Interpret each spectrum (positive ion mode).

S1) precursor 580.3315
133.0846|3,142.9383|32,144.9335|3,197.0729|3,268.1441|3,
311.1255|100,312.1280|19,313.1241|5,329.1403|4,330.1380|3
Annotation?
Likely CC(C)c1nc(CN(C)C(=O)NC(C(=O)NC(Cc2ccccc2)CC(O)C(N)Cc2ccccc2)C(C)C)cs1 (C32H45N5O3S, [M+H]+). RT = 6.0 min.
Structure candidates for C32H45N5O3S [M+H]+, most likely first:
- CC(C)c1nc(CN(C)C(=O)NC(C(=O)NC(Cc2ccccc2)CC(O)C(N)Cc2ccccc2)C(C)C)cs1 0.72
- CC(C)c1nc(CN(C)C(=O)NC(C(=O)NC(Cc2ccccc2)C(O)CC(N)Cc2ccccc2)C(C)C)cs1 0.04
- none of these 0.24
Peak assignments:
- m/z 313.1241 C19H21O2S+
- m/z 311.1255 C17H17N3O3+•

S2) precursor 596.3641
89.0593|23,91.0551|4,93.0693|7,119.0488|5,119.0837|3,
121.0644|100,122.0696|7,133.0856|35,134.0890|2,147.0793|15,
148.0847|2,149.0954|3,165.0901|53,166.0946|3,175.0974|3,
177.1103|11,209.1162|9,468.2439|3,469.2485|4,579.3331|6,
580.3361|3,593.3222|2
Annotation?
Likely OCCOCCOCCOCCOCCOCCOCCOCCOCCOCCOCCOc1ccccc1 (C28H50O12, [M+NH4]+). Class: Phenol ethers. RT = 4.5 min.
Structure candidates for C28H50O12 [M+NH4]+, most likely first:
- OCCOCCOCCOCCOCCOCCOCCOCCOCCOCCOCCOc1ccccc1 0.75
- none of these 0.25
Peak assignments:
- m/z 579.3331 C28H51O12+ loss of NH3
- m/z 209.1162 C12H17O3+
- m/z 165.0901 C10H13O2+
- m/z 147.0793 C10H11O+
- m/z 121.0644 C8H9O+
- m/z 119.0488 C8H7O+
- m/z 93.0693 C7H9+
- m/z 89.0593 C4H9O2+

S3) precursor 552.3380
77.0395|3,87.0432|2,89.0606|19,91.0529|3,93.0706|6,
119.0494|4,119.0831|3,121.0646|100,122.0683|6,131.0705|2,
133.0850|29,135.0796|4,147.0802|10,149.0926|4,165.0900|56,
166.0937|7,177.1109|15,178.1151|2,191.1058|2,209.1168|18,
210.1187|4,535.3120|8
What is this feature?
Likely OCCOCCOCCOCCOCCOCCOCCOCCOCCOCCOc1ccccc1 (C26H46O11, [M+NH4]+). Class: Phenol ethers. RT = 4.5 min.
Structure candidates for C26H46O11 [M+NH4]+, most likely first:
- OCCOCCOCCOCCOCCOCCOCCOCCOCCOCCOc1ccccc1 0.73
- none of these 0.27
Peak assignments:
- m/z 535.3120 C26H47O11+ loss of NH3
- m/z 209.1168 C12H17O3+
- m/z 177.1109 C8H17O4+
- m/z 165.0900 C10H13O2+
- m/z 147.0802 C10H11O+
- m/z 121.0646 C8H9O+
- m/z 119.0494 C8H7O+
- m/z 93.0706 C7H9+

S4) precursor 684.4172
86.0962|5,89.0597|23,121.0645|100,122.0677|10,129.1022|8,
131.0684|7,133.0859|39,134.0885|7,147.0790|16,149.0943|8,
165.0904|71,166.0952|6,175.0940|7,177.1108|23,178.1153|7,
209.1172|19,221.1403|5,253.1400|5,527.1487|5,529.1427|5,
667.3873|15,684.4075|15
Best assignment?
[M+NH4]+ of C32H58O14; best candidate, uncertain: OCCOCCOCCOCCOCCOCCOCCOCCOCCOCCOCCOCCOCCOc1ccccc1. RT = 4.6 min.
Structure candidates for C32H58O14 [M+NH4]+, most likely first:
- OCCOCCOCCOCCOCCOCCOCCOCCOCCOCCOCCOCCOCCOc1ccccc1 0.67
- none of these 0.33
Peak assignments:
- m/z 684.4075 C32H62NO14+ (precursor)
- m/z 667.3873 C32H59O14+ loss of NH3
- m/z 209.1172 C12H17O3+
- m/z 177.1108 C8H17O4+
- m/z 165.0904 C10H13O2+
- m/z 147.0790 C10H11O+
- m/z 121.0645 C8H9O+
- m/z 89.0597 C4H9O2+

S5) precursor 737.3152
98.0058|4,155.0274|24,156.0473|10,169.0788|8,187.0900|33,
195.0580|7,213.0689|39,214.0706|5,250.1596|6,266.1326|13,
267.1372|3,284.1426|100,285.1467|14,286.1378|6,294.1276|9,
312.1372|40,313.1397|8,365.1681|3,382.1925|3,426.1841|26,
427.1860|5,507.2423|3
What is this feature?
[M+H]+ of C37H48N6O6S2; best candidate, uncertain: Hydroxy Ritonavir, CC(C)C(NC(=O)N(C)Cc1csc(C(C)(C)O)n1)C(=O)NC(Cc1ccccc1)CC(O)C(Cc1ccccc1)NC(=O)OCc1cncs1. Class: Carboxylic acids and derivatives. RT = 5.3 min.
Structure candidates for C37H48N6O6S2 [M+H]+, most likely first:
- Hydroxy Ritonavir, CC(C)C(NC(=O)N(C)Cc1csc(C(C)(C)O)n1)C(=O)NC(Cc1ccccc1)CC(O)C(Cc1ccccc1)NC(=O)OCc1cncs1 0.67
- none of these 0.33
Peak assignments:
- m/z 250.1596 C18H20N+
- m/z 195.0580 C9H11N2OS+
- m/z 187.0900 C8H15N2OS+
- m/z 169.0788 C8H13N2S+
- m/z 156.0473 C7H10NOS+
- m/z 155.0274 C6H7N2OS+

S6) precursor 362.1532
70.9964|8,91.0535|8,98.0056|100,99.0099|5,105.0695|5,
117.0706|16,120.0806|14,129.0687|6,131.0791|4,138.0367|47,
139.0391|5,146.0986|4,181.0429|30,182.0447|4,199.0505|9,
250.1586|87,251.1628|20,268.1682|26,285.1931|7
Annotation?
Low-mass fragments fit 120.0806 C8H10N+, 117.0706 C9H9+, 105.0695 C8H9+, 91.0535 C7H7+. No confident formula. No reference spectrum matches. RT = 5.0 min

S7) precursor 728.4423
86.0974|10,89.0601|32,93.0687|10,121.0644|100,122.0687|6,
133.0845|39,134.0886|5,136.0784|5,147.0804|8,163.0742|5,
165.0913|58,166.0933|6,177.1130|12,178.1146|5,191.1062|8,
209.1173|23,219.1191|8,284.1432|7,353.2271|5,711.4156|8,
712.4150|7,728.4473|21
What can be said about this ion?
[M+NH4]+ of C34H62O15; best candidate, uncertain: OCCOCCOCCOCCOCCOCCOCCOCCOCCOCCOCCOCCOCCOCCOc1ccccc1. Class: Phenol ethers. RT = 4.7 min.
Structure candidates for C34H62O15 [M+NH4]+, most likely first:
- OCCOCCOCCOCCOCCOCCOCCOCCOCCOCCOCCOCCOCCOCCOc1ccccc1 0.61
- none of these 0.39
Peak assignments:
- m/z 728.4473 C34H66NO15+ (precursor)
- m/z 711.4156 C34H63O15+ loss of NH3
- m/z 353.2271 C27H29+
- m/z 284.1432 C21H18N+
- m/z 209.1173 C12H17O3+
- m/z 191.1062 C12H15O2+
- m/z 165.0913 C10H13O2+
- m/z 163.0742 C10H11O2+
- m/z 147.0804 C10H11O+
- m/z 121.0644 C8H9O+
- m/z 93.0687 C7H9+
- m/z 89.0601 C4H9O2+

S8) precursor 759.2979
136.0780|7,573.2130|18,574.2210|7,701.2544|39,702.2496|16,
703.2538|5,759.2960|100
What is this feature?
Best ion formula, uncertain: C37H48N6NaO6S2+. Class: Carboxylic acids and derivatives. RT = 5.3 min.
Peak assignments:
- m/z 759.2960 C37H48N6NaO6S2+ (precursor)
- m/z 702.2496 C35H43N4NaO6S2+•
- m/z 136.0780 C5H14NOS+

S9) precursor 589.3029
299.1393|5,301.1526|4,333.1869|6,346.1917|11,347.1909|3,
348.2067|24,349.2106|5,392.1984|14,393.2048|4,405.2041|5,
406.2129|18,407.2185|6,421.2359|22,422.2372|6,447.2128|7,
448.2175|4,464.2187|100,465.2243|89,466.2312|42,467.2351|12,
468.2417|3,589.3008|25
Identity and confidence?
Likely formula C33H40N4O6 ([M+H]+, ion C33H41N4O6+). Class: Tetrapyrroles and derivatives. RT = 4.6 min.
Structure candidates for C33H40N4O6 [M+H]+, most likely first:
- CC=C1C(=CC2=NC(=Cc3[nH]c(CC4NC(=O)C(CC)=C4C)c(C)c3CCC(=O)O)C(CCC(=O)O)=C2C)NC(=O)C1C (in silico) 0.13
- none of these 0.87
Peak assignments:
- m/z 589.3008 C33H41N4O6+ (precursor)
- m/z 466.2312 C26H32N3O5+ loss of C7H9NO
- m/z 465.2243 C28H33O6+ loss of C5H8N4
- m/z 447.2128 C28H31O5+ loss of C5H10N4O
- m/z 405.2041 C26H29O4+ loss of C7H12N4O2
- m/z 392.1984 C28H26NO+ loss of C5H15N3O5
- m/z 348.2067 C22H26N3O+
- m/z 301.1526 C17H21N2O3+
- m/z 299.1393 C17H19N2O3+

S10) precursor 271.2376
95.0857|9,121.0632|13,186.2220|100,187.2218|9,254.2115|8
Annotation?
Ranked ion formulas (unconfirmed): C15H31N2O2+ (score 0.87, explains 70%). The first would be C15H30N2O2 as [M+H]+. Assuming C15H31N2O2+: main product ions: 254.2115 C15H28NO2+, 186.2220 C12H28N+, 95.0857 C7H11+. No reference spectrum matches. RT = 6.0 min

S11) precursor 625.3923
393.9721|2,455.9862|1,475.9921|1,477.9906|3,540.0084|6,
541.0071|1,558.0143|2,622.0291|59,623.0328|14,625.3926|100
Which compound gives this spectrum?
Best ion formula, uncertain: C32H58NaO10+. Another ion of the same compound would help confirm this. RT = 6.1 min

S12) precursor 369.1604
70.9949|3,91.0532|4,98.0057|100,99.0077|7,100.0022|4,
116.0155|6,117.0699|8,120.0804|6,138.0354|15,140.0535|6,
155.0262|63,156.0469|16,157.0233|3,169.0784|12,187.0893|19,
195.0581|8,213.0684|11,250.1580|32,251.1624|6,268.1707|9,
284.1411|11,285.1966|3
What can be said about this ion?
Low-mass fragments fit 120.0804 C8H10N+, 117.0699 C9H9+. No confident formula. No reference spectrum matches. RT = 5.3 min

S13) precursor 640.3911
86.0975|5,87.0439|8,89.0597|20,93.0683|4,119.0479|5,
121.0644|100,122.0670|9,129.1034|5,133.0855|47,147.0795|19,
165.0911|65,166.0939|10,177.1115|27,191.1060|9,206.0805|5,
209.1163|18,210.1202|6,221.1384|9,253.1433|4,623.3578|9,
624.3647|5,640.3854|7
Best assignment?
Likely OCCOCCOCCOCCOCCOCCOCCOCCOCCOCCOCCOCCOc1ccccc1 (C30H54O13, [M+NH4]+). Class: Phenol ethers. RT = 4.6 min.
Structure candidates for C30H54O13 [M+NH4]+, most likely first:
- OCCOCCOCCOCCOCCOCCOCCOCCOCCOCCOCCOCCOc1ccccc1 0.73
- none of these 0.27
Peak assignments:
- m/z 640.3854 C30H58NO13+ (precursor)
- m/z 623.3578 C30H55O13+ loss of NH3
- m/z 253.1433 C14H21O4+
- m/z 221.1384 C10H21O5+
- m/z 209.1163 C12H17O3+
- m/z 206.0805 C11H12NO3+
- m/z 191.1060 C12H15O2+
- m/z 177.1115 C8H17O4+
- m/z 165.0911 C10H13O2+
- m/z 147.0795 C10H11O+
- m/z 121.0644 C8H9O+
- m/z 119.0479 C8H7O+
- m/z 89.0597 C4H9O2+
- m/z 87.0439 C4H7O2+

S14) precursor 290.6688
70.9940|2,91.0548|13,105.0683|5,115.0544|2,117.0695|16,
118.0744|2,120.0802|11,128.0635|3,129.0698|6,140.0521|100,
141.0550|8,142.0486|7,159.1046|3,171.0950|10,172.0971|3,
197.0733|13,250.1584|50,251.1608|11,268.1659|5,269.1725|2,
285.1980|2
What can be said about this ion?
No confident formula. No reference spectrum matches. RT = 5.1 min

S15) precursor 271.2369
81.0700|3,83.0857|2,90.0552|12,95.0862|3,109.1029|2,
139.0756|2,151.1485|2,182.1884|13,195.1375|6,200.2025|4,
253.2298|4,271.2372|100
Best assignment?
Best ion formula, uncertain: C15H31N2O2+. This scan alone may not settle the call. RT = 4.9 min

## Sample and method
Sample origin: Homo sapiens
Mass spectrometer: maXis
Preparation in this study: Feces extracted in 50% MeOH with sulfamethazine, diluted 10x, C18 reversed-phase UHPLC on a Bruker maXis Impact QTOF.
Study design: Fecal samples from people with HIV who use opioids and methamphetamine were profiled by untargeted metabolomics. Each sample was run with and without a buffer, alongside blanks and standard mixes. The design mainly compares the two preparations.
This injection: extract: 50% methanol; clinical group: HIV infection with opioid and methamphetamine addiction; treatment: with buffer; material: feces; method: C18 RP-UHPLC, Bruker maXis Impact
Title: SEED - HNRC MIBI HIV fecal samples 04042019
